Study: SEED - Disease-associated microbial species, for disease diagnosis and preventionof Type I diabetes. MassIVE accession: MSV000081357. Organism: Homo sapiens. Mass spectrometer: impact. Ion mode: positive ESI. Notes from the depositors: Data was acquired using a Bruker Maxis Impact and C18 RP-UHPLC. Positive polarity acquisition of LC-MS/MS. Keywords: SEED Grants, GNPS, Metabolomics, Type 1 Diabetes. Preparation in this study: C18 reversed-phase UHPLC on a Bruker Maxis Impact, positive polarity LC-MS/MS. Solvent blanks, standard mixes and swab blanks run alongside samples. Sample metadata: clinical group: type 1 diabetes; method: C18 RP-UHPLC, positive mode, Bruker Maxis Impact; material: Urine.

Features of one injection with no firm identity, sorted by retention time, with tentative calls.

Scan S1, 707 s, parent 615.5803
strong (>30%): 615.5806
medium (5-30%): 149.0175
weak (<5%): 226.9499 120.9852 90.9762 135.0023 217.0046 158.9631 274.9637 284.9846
Likely inorganic or metal-containing ion.

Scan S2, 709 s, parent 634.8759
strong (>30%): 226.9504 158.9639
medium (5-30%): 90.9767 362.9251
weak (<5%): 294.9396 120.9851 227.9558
Likely inorganic or metal-containing ion.

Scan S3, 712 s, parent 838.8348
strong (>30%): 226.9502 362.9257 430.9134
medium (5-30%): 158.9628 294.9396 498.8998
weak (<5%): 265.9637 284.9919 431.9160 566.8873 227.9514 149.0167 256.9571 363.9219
Reads as salt cluster ion (C12H8O20F6Na11+).
